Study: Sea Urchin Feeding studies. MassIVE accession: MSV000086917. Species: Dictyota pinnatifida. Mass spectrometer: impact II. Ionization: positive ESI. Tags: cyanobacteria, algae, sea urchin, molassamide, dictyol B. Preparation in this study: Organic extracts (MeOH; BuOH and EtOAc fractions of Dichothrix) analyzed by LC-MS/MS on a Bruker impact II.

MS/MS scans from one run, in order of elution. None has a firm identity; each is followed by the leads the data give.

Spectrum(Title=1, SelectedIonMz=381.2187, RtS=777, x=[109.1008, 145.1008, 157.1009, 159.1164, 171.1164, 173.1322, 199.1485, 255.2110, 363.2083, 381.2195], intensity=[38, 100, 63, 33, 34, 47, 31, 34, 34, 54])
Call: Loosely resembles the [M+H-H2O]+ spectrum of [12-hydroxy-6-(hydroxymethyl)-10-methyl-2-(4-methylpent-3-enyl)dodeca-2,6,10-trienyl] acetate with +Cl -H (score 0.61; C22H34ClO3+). Candidate ion formulas, none certain: C21H34O4P+ (100% of fragment height). If C21H34O4P+: peaks explained: 363.2083 C21H32O3P+, 255.2110 C19H27+, 109.1008 C8H13+. Losses from the precursor: H2O to 363.2083.

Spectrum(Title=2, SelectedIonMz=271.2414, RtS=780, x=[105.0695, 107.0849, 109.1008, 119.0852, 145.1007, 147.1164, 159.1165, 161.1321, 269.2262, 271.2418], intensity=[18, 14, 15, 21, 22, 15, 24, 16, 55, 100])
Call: The ion is C20H31+. Estimated probability 1.00.
Fragment ions: m/z 105.0695 C8H9+; m/z 107.0849 C8H11+; m/z 109.1008 C8H13+; m/z 119.0852 C9H11+; m/z 161.1321 C12H17+; m/z 271.2418 precursor

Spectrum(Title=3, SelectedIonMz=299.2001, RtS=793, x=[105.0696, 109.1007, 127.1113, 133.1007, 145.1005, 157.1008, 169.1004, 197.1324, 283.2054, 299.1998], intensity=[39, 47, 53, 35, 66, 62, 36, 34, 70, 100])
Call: The ion is C20H27O2+. Estimated probability 1.00.
Fragment ions: m/z 105.0696 C8H9+; m/z 109.1007 C8H13+; m/z 299.1998 precursor

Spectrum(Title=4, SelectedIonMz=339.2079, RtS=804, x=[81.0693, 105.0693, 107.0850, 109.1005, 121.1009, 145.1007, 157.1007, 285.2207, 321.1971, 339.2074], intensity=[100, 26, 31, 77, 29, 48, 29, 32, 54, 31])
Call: Candidate ion formulas, none certain: C19H32O3P+ (88% of fragment height); C20H32ClO2+ (93% of fragment height); C21H32KO+ (96% of fragment height). If C19H32O3P+: main product ions: 109.1005 C8H13+, 107.0850 C8H11+, 105.0693 C8H9+, 81.0693 C6H9+. Losses from the precursor: H2O to 321.1971.

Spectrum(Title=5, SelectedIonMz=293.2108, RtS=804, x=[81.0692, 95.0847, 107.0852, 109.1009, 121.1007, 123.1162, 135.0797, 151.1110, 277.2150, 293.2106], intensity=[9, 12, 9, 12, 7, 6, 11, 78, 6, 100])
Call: Tentative composition C18H29O3+. The call may need more than this one scan. Estimated probability 0.75.
Fragment ions: m/z 81.0692 C6H9+; m/z 95.0847 C7H11+; m/z 107.0852 C8H11+; m/z 109.1009 C8H13+; m/z 123.1162 C9H15+; m/z 135.0797 C9H11O+; m/z 151.1110 C10H15O+; m/z 293.2106 precursor

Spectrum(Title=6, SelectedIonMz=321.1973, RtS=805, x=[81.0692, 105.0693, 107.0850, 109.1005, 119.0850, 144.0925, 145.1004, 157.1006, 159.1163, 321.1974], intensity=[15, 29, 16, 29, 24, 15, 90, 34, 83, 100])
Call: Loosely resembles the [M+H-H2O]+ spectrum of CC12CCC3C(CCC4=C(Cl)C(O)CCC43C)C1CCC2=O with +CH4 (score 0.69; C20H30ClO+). Candidate ion formulas, none certain: C20H30ClO+ (96% of fragment height). Low-mass fragments fit 119.0850 C9H11+, 109.1005 C8H13+, 107.0850 C8H11+, 105.0693 C8H9+, 81.0692 C6H9+.

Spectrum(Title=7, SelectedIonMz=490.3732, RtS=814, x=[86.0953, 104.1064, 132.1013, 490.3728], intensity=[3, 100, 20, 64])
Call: Tentatively LDGCC 16:0, CCCCCCCCCCCCCCCC(=O)OCC(O)COC(OCC[N+](C)(C)C)C(=O)[O-] or a related isomer (C26H51NO7, [M+H]+). Estimated probability 0.54.
Fragment ions: m/z 104.1064 C5H14NO+; m/z 132.1013 C6H14NO2+; m/z 490.3728 precursor
Chance of each structure for C26H51NO7 [M+H]+: LDGCC 16:0, CCCCCCCCCCCCCCCC(=O)OCC(O)COC(OCC[N+](C)(C)C)C(=O)[O-] 42%; none of these 58%

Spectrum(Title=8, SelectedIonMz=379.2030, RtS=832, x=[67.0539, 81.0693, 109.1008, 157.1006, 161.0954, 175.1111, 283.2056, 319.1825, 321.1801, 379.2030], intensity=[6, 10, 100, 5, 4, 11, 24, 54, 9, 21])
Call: Candidate ion formulas, none certain: C21H32O4P+ (94% of fragment height); C22H32ClO3+ (94% of fragment height). If right, neutral C21H31O4P, [M+H]+. If C21H32O4P+: assigned ions: 283.2056 C20H27O+, 175.1111 C12H15O+, 161.0954 C11H13O+, 109.1008 C8H13+, 81.0693 C6H9+, 67.0539 C5H7+. Losses from the precursor: C2H4O2 to 319.1825.

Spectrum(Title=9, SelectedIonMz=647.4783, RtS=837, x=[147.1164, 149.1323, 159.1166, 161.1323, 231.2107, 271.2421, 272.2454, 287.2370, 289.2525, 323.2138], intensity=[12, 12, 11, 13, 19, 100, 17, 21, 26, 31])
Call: Low-mass fragments fit 161.1323 C12H17+, 149.1323 C11H17+.

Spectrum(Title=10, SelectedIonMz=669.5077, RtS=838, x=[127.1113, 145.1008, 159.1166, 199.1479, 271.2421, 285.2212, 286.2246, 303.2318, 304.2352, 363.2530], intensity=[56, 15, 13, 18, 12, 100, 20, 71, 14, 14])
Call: Tentative composition C42H69O6+. Estimated probability 0.78.
Fragment ions: m/z 271.2421 C20H31+; m/z 285.2212 C20H29O+; m/z 303.2318 C20H31O2+; m/z 363.2530 C22H35O4+

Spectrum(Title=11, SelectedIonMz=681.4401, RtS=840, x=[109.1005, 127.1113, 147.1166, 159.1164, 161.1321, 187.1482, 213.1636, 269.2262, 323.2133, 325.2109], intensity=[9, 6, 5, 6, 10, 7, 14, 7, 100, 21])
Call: Low-mass fragments fit 161.1321 C12H17+, 109.1005 C8H13+.

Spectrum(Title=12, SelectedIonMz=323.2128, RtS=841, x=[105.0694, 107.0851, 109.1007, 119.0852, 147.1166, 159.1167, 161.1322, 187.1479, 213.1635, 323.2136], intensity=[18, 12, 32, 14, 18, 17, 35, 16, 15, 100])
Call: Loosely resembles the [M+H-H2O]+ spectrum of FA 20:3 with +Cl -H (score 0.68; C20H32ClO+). Candidate ion formulas, none certain: C20H32ClO+ (94% of fragment height). Low-mass fragments fit 161.1322 C12H17+, 119.0852 C9H11+, 109.1007 C8H13+, 107.0851 C8H11+, 105.0694 C8H9+.

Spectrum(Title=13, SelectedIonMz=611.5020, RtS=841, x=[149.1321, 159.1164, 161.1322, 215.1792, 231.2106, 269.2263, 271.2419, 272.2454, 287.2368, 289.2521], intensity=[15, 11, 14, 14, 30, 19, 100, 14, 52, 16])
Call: Candidate ion formulas, none certain: C40H67O4+ (95% of fragment height). If right, neutral C40H66O4, [M+H]+. If C40H67O4+: fragment formulas: 289.2521 C20H33O+, 287.2368 C20H31O+, 271.2419 C20H31+, 269.2263 C20H29+, 231.2106 C17H27+, 215.1792 C16H23+, 161.1322 C12H17+, 149.1321 C11H17+.

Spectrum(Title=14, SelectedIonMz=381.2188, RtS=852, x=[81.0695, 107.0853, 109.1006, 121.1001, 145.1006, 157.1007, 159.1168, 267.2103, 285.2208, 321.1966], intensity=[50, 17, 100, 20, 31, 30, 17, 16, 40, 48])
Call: Tentative composition C22H34ClO3+. Estimated probability 0.51.
Fragment ions: m/z 81.0695 C6H9+; m/z 107.0853 C8H11+; m/z 109.1006 C8H13+; m/z 267.2103 C20H27+; m/z 285.2208 C20H29O+ (C2H5ClO2 lost); m/z 321.1966 C20H30ClO+ (C2H4O2 lost)

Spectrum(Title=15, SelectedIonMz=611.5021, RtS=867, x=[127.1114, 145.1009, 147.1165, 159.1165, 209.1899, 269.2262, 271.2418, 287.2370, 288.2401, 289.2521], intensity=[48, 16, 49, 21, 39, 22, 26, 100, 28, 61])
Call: Candidate ion formulas, none certain: C40H67O4+ (91% of fragment height). If right, neutral C40H66O4, [M+H]+. If C40H67O4+: assigned ions: 289.2521 C20H33O+, 287.2370 C20H31O+, 271.2418 C20H31+, 269.2262 C20H29+, 209.1899 C14H25O+.

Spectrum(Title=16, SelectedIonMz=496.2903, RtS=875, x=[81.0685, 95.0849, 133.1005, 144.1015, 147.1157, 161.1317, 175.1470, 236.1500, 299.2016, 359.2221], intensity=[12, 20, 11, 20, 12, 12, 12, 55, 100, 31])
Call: The ion is C26H42NO8+.

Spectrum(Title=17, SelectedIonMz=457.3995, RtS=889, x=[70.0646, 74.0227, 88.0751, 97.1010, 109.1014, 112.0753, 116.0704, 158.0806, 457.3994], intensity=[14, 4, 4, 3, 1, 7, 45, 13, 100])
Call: Candidate ion formulas, none certain: C26H53N2O4+ (100% of fragment height). If right, neutral C26H52N2O4, [M+H]+. If C26H53N2O4+: fragment formulas: 158.0806 C7H12NO3+, 116.0704 C5H10NO2+, 112.0753 C6H10NO+, 97.1010 C7H13+, 88.0751 C4H10NO+, 74.0227 C2H4NO2+, 70.0646 C4H8N+.

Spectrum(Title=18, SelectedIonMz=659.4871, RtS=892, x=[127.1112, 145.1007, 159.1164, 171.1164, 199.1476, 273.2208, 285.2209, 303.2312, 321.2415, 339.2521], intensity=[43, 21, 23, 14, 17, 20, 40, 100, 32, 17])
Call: Candidate ion formulas, none certain: C40H67O7+ (100% of fragment height). If right, neutral C40H66O7, [M+H]+. If C40H67O7+: peaks explained: 339.2521 C20H35O4+, 321.2415 C20H33O3+, 303.2312 C20H31O2+, 285.2209 C20H29O+, 273.2208 C19H29O+.

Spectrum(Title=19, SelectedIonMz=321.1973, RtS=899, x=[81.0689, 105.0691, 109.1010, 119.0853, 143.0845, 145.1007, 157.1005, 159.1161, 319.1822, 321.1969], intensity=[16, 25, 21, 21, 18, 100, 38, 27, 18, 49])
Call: Candidate ion formulas, none certain: C19H30O2P+ (85% of fragment height); C20H30ClO+ (78% of fragment height). Low-mass fragments fit 119.0853 C9H11+, 109.1010 C8H13+, 105.0691 C8H9+, 81.0689 C6H9+.

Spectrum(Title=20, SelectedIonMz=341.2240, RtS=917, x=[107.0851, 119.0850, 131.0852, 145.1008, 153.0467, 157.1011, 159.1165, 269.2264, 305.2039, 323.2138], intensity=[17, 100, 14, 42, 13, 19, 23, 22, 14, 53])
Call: Candidate ion formulas, none certain: C20H34ClO2+ (92% of fragment height); C18H33N2O2S+ (83% of fragment height). Losses from the precursor: H2O to 323.2138. Low-mass fragments fit 119.0850 C9H11+, 107.0851 C8H11+.

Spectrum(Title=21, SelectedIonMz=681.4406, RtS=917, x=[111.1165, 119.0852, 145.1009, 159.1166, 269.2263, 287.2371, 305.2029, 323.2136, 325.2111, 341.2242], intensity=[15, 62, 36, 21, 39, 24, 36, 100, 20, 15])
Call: Low-mass fragments fit 119.0852 C9H11+, 111.1165 C8H15+.

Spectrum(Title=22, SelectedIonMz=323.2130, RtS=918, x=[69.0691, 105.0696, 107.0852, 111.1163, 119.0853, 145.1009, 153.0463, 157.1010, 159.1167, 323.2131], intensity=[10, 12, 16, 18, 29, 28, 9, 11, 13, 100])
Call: Candidate ion formulas, none certain: C20H32ClO+ (96% of fragment height). Low-mass fragments fit 119.0853 C9H11+, 111.1163 C8H15+, 107.0852 C8H11+, 105.0696 C8H9+, 69.0691 C5H9+.

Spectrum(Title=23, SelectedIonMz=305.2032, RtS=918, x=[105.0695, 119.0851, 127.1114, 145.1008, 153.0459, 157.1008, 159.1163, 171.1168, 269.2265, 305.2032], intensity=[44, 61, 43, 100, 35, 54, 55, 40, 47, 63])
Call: Losses from the precursor: HCl to 269.2265. Low-mass fragments fit 119.0851 C9H11+, 105.0695 C8H9+.

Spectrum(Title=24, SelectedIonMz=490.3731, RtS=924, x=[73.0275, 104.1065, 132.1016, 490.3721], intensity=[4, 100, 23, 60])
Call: Tentatively LDGCC 16:0, CCCCCCCCCCCCCCCC(=O)OCC(O)COC(OCC[N+](C)(C)C)C(=O)[O-] or a related isomer (C26H51NO7, [M+H]+). Estimated probability 0.54.
Fragment ions: m/z 73.0275 C3H5O2+; m/z 104.1065 C5H14NO+; m/z 132.1016 C6H14NO2+; m/z 490.3721 precursor
Chance of each structure for C26H51NO7 [M+H]+: LDGCC 16:0, CCCCCCCCCCCCCCCC(=O)OCC(O)COC(OCC[N+](C)(C)C)C(=O)[O-] 42%; none of these 58%

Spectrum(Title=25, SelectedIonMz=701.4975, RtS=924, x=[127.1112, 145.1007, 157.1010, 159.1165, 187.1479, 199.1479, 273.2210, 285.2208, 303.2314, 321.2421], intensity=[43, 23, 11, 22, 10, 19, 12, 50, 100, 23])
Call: Tentative composition C42H69O8+. Estimated probability 0.63.
Fragment ions: m/z 273.2210 C19H29O+; m/z 285.2208 C20H29O+; m/z 303.2314 C20H31O2+; m/z 321.2421 C20H33O3+

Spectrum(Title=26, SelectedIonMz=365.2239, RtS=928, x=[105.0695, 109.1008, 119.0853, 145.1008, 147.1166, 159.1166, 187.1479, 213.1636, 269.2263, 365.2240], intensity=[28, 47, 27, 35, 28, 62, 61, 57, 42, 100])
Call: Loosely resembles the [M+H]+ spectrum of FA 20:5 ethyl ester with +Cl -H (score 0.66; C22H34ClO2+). Candidate ion formulas, none certain: C22H34ClO2+ (100% of fragment height). Low-mass fragments fit 119.0853 C9H11+, 109.1008 C8H13+, 105.0695 C8H9+.

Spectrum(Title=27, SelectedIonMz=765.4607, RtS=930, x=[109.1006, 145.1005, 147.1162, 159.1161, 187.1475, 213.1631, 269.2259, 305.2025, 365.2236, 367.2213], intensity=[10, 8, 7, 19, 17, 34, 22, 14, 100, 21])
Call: Low-mass fragments fit 109.1006 C8H13+.

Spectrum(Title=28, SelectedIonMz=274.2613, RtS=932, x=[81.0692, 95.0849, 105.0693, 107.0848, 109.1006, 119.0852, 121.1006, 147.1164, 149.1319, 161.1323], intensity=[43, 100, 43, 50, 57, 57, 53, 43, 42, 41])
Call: Tentative composition C20H33+. What was isolated is the M+1 isotope of that ion. Estimated probability 0.81.

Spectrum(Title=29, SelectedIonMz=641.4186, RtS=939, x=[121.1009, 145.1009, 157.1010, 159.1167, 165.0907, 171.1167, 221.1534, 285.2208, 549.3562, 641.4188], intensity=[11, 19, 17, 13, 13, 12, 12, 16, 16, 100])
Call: Ion C42H57O5+, likely [M+H]+ of C42H56O5; structure open. This scan alone may not settle the call. Estimated probability 0.72.
Fragment ions: m/z 165.0907 C10H13O2+; m/z 221.1534 C14H21O2+; m/z 285.2208 C20H29O+; m/z 549.3562 C35H49O5+ (C7H8 lost); m/z 641.4188 precursor
Chance of each structure for C42H58O6 [M+H-H2O]+: Fucoxanthin, CC(=O)OC1CC(C)(C)C(=C=CC(C)=CC=CC(C)=CC=CC=C(C)C=CC=C(C)C(=O)CC23OC2(C)CC(O)CC3(C)C)C(C)(O)C1 18%; none of these 82%

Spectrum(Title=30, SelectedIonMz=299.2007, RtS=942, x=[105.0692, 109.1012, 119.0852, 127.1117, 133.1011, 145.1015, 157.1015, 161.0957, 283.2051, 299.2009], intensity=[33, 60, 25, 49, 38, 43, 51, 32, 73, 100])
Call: The ion is C20H27O2+. Estimated probability 1.00.
Fragment ions: m/z 105.0692 C8H9+; m/z 109.1012 C8H13+; m/z 119.0852 C9H11+; m/z 161.0957 C11H13O+; m/z 299.2009 precursor

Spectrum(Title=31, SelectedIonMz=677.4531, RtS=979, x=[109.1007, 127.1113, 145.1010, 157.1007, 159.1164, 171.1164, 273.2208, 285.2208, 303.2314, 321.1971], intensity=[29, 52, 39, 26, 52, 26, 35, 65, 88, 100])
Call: Low-mass fragments fit 109.1007 C8H13+.

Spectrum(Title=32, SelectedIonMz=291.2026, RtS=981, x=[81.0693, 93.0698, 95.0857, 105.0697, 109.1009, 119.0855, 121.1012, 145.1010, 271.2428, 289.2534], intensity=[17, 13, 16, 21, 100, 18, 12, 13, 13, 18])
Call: Low-mass fragments fit 109.1009 C8H13+, 95.0857 C7H11+, 93.0698 C7H9+, 81.0693 C6H9+.

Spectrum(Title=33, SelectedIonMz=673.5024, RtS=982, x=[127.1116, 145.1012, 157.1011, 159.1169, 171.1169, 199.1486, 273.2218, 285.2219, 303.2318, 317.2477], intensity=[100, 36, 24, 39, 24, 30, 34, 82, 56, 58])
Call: Tentative composition C41H69O7+. Estimated probability 0.59.
Fragment ions: m/z 273.2218 C19H29O+; m/z 285.2219 C20H29O+; m/z 303.2318 C20H31O2+; m/z 317.2477 C21H33O2+

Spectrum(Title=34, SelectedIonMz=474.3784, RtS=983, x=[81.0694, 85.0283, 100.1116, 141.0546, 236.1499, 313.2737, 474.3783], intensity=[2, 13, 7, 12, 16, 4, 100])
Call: Tentative composition C26H52NO6+. Estimated probability 0.62.
Fragment ions: m/z 81.0694 C6H9+; m/z 85.0283 C4H5O2+; m/z 100.1116 C6H14N+; m/z 141.0546 C7H9O3+; m/z 313.2737 C19H37O3+; m/z 474.3783 precursor
